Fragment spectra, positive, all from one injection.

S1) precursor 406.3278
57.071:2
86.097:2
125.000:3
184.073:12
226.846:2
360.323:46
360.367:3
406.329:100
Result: Mass differences fit CH2O2 to 360.323. By mass alone: 86.097 C5H12N+. Tentative formulas, best first: C20H44N3O5+ (69% of fragment height); C23H45NNaO3+ (78% of fragment height). Eluted at 200 s.

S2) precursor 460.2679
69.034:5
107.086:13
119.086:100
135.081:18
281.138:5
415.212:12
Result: Mass differences fit C2H7N to 415.212. Tentative formulas, best first: C26H38NO6+ (98% of fragment height). If C26H38NO6+: fragments: 415.212 C24H31O6+, 281.138 C15H21O5+, 135.081 C9H11O+, 119.086 C9H11+, 107.086 C8H11+, 69.034 C4H5O+. Eluted at 200 s.

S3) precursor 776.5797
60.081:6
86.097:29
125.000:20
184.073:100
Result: C42H83NO9P+; most likely C42H82NO9P as [M+H]+. No structure assigned. Class: Glycerophospholipids. Eluted at 201 s.
Annotated peaks: 184.073 = C5H15NO4P+; 125.000 = C2H6O4P+; 86.097 = C5H12N+; 60.081 = C3H10N+

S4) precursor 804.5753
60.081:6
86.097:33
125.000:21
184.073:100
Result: Tentative composition C43H83NO10P+. Eluted at 202 s.
Annotated peaks: 184.073 = C5H15NO4P+; 125.000 = C2H6O4P+; 86.097 = C5H12N+; 60.081 = C3H10N+

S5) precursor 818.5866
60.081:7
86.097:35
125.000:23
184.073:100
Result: A weak lead: PC 36:2;O2, C44H84NO10P, [M+H]+. Eluted at 204 s.
Annotated peaks: 184.073 = C5H15NO4P+; 125.000 = C2H6O4P+; 86.097 = C5H12N+; 60.081 = C3H10N+

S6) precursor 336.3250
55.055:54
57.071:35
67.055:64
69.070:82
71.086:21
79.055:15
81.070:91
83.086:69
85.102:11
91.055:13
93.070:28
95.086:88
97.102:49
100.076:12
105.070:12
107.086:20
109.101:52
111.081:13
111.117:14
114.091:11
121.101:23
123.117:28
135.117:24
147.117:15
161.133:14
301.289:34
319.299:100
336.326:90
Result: A weak lead: FA 22:2 amide, C22H41NO, [M+H]+. Eluted at 204 s.
Annotated peaks: 336.326 = C22H42NO+ precursor; 319.299 = C22H39O+ loss of NH3; 301.289 = C22H37+ loss of H2O + NH3; 161.133 = C12H17+; 147.117 = C11H15+; 135.117 = C10H15+; 123.117 = C9H15+; 121.101 = C9H13+; 114.091 = C6H12NO+; 111.117 = C8H15+; 111.081 = C7H11O+; 109.101 = C8H13+; 107.086 = C8H11+; 105.070 = C8H9+; 100.076 = C5H10NO+; 97.102 = C7H13+; 95.086 = C7H11+; 93.070 = C7H9+; 91.055 = C7H7+; 85.102 = C6H13+; 83.086 = C6H11+; 81.070 = C6H9+; 79.055 = C6H7+; 71.086 = C5H11+; 69.070 = C5H9+; 67.055 = C5H7+; 57.071 = C4H9+; 55.055 = C4H7+

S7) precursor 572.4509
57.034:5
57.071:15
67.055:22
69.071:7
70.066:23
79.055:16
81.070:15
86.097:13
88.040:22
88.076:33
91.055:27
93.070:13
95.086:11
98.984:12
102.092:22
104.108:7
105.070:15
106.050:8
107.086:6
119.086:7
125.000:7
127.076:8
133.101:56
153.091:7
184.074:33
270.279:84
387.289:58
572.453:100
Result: Tentative formulas, best first: C32H62NO7+ (88% of fragment height). If C32H62NO7+: fragments: 270.279 C17H36NO+, 153.091 C9H13O2+, 133.101 C10H13+, 127.076 C7H11O2+, 119.086 C9H11+, 107.086 C8H11+, 106.050 C3H8NO3+, 105.070 C8H9+, 104.108 C5H14NO+, 102.092 C5H12NO+, 95.086 C7H11+, 93.070 C7H9+, 91.055 C7H7+, 88.076 C4H10NO+, 88.040 C3H6NO2+, 86.097 C5H12N+, 81.070 C6H9+, 79.055 C6H7+, 70.066 C4H8N+, 69.071 C5H9+, 67.055 C5H7+, 57.071 C4H9+, 57.034 C3H5O+. Eluted at 205 s.

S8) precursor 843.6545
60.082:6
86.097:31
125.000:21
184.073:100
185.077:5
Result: By mass alone: 86.097 C5H12N+, 60.082 C3H10N+. Eluted at 205 s.

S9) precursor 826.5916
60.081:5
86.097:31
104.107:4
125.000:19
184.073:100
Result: C46H85NO9P+; most likely C46H84NO9P as [M+H]+. No structure assigned. Class: Glycerophospholipids. Eluted at 207 s.
Annotated peaks: 184.073 = C5H15NO4P+; 125.000 = C2H6O4P+; 104.107 = C5H14NO+; 86.097 = C5H12N+; 60.081 = C3H10N+

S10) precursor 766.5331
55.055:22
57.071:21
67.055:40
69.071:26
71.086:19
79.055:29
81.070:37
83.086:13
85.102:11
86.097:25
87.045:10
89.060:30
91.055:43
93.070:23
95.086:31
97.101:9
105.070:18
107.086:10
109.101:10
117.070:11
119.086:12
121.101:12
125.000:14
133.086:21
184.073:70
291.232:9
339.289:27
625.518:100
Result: Tentative composition C41H78NNaO8P+. Class: Glycerophospholipids. Another ion of the same compound would help confirm this. Eluted at 209 s.
Annotated peaks: 625.518 = C39H70NaO4+; 121.101 = C9H13+; 119.086 = C9H11+; 117.070 = C9H9+; 109.101 = C8H13+; 107.086 = C8H11+; 105.070 = C8H9+; 97.101 = C7H13+; 95.086 = C7H11+; 93.070 = C7H9+; 91.055 = C7H7+; 87.045 = C4H7O2+; 86.097 = C5H12N+; 85.102 = C6H13+; 83.086 = C6H11+; 81.070 = C6H9+; 79.055 = C6H7+; 71.086 = C5H11+; 69.071 = C5H9+; 67.055 = C5H7+; 57.071 = C4H9+; 55.055 = C4H7+

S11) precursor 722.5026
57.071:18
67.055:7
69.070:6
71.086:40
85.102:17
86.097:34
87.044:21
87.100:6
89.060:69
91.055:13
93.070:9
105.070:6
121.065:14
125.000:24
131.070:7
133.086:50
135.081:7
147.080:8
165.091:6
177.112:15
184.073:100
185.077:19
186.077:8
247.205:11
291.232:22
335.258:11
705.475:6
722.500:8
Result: By mass alone: 135.081 C9H11O+, 105.070 C8H9+, 93.070 C7H9+, 91.055 C7H7+, 89.060 C4H9O2+, 87.044 C4H7O2+, 86.097 C5H12N+, 85.102 C6H13+, 71.086 C5H11+, 69.070 C5H9+, 67.055 C5H7+, 57.071 C4H9+. Commonly read as 89.060 (polyethylene glycol unit), though other structures fit. Eluted at 209 s.

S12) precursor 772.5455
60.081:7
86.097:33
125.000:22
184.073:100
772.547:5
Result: Likely the lipid PC 34:3;O (C42H78NO9P, [M+H]+). Eluted at 209 s.
Annotated peaks: 772.547 = C42H79NO9P+ precursor; 184.073 = C5H15NO4P+; 125.000 = C2H6O4P+; 86.097 = C5H12N+; 60.081 = C3H10N+

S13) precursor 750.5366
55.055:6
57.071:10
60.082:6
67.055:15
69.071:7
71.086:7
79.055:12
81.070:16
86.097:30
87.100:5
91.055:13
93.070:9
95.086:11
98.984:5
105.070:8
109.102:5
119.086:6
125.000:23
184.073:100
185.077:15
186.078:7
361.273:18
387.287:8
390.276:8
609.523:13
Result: Tentative composition C43H77NO7P+. This scan alone may not settle the call. Eluted at 209 s.
Annotated peaks: 390.276 = C20H41NO4P+; 361.273 = C23H37O3+; 184.073 = C5H15NO4P+; 125.000 = C2H6O4P+; 119.086 = C9H11+; 109.102 = C8H13+; 105.070 = C8H9+; 98.984 = H4O4P+; 95.086 = C7H11+; 93.070 = C7H9+; 91.055 = C7H7+; 86.097 = C5H12N+; 81.070 = C6H9+; 79.055 = C6H7+; 71.086 = C5H11+; 69.071 = C5H9+; 67.055 = C5H7+; 60.082 = C3H10N+; 57.071 = C4H9+; 55.055 = C4H7+

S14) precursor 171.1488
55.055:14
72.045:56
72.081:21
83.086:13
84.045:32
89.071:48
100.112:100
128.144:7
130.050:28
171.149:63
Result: C9H19N2O+; most likely C9H18N2O as [M+H]+. No structure assigned. Eluted at 211 s.
Annotated peaks: 171.149 = C9H19N2O+ precursor; 128.144 = C8H18N+ loss of HNCO; 100.112 = C6H14N+ loss of C3H5NO; 89.071 = C3H9N2O+ loss of C6H10; 84.045 = C4H6NO+ loss of C5H13N; 83.086 = C6H11+ loss of C3H8N2O; 72.081 = C4H10N+ loss of C5H9NO; 72.045 = C3H6NO+ loss of C6H13N; 55.055 = C4H7+

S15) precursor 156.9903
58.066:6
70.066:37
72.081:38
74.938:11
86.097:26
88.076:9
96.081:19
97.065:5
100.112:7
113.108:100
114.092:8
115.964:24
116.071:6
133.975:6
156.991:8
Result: Unknown. Eluted at 214 s.

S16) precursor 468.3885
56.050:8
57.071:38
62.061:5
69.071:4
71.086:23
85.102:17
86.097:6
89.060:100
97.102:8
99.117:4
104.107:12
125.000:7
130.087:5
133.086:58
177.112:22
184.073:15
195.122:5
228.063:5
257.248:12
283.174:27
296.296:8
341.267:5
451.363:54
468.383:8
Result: Tentatively Hexaethylene glycol monododecyl ether, CCCCCCCCCCCCOCCOCCOCCOCCOCCOCCO or a related isomer (C24H50O7, [M+NH4]+). Class: Organooxygen compounds. Eluted at 215 s.
Annotated peaks: 451.363 = C24H51O7+ loss of NH3; 257.248 = C16H33O2+; 195.122 = C8H19O5+; 99.117 = C7H15+; 97.102 = C7H13+; 85.102 = C6H13+; 71.086 = C5H11+; 69.071 = C5H9+; 57.071 = C4H9+
Ranked candidates for C24H50O7 [M+NH4]+: Hexaethylene glycol monododecyl ether, CCCCCCCCCCCCOCCOCCOCCOCCOCCOCCO: 63%; none of these: 37%

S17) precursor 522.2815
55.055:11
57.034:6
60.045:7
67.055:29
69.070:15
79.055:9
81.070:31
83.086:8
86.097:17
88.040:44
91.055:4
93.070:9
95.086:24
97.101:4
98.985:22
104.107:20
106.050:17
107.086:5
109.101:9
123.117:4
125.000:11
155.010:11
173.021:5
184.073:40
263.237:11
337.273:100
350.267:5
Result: A weak lead: LPS 18:2, C24H44NO9P, [M+H]+. Eluted at 216 s.
Annotated peaks: 337.273 = C21H37O3+; 263.237 = C18H31O+; 184.073 = C5H15NO4P+; 173.021 = C3H10O6P+; 155.010 = C3H8O5P+; 125.000 = C2H6O4P+; 123.117 = C9H15+; 109.101 = C8H13+; 107.086 = C8H11+; 106.050 = C3H8NO3+; 104.107 = C5H14NO+; 98.985 = H4O4P+; 97.101 = C7H13+; 95.086 = C7H11+; 93.070 = C7H9+; 91.055 = C7H7+; 88.040 = C3H6NO2+; 86.097 = C5H12N+; 83.086 = C6H11+; 81.070 = C6H9+; 79.055 = C6H7+; 69.070 = C5H9+; 67.055 = C5H7+; 60.045 = C2H6NO+; 57.034 = C3H5O+; 55.055 = C4H7+

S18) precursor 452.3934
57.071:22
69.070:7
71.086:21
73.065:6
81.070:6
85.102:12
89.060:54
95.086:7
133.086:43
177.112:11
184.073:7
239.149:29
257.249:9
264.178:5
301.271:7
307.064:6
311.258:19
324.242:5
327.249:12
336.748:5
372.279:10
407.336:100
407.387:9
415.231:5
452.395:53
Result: Tentatively CCCCCCCCCCCCCCOCCOCCOCCOCCOCCO or a related isomer (C24H50O6, [M+NH4]+). Class: Organooxygen compounds. Eluted at 216 s.
Annotated peaks: 452.395 = C24H54NO6+ precursor; 407.336 = C22H47O6+ loss of C2H7N; 239.149 = C10H23O6+; 95.086 = C7H11+; 85.102 = C6H13+; 81.070 = C6H9+; 73.065 = C4H9O+; 71.086 = C5H11+; 69.070 = C5H9+; 57.071 = C4H9+
Ranked candidates for C24H50O6 [M+NH4]+: CCCCCCCCCCCCCCOCCOCCOCCOCCOCCO: 56%; none of these: 44%

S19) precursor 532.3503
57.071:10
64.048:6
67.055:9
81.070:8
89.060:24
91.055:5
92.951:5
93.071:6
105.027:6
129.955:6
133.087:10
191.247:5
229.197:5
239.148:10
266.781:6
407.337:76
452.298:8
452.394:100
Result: Mass differences fit SO3 to 452.394. By mass alone: 133.087 C6H13O3+, 93.071 C7H9+, 91.055 C7H7+, 89.060 C4H9O2+, 81.070 C6H9+, 67.055 C5H7+, 57.071 C4H9+. Commonly read as 89.060 (polyethylene glycol unit), though other structures fit. Eluted at 216 s.

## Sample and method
Sample origin: Golden Syrian hamster
MS platform: Q Exactive Plus
This injection: treatment: no antibiotics; method: C8 column, positive mode, Q Exactive Plus; health: infected with Leishmania donovani; material: spleen
Dataset: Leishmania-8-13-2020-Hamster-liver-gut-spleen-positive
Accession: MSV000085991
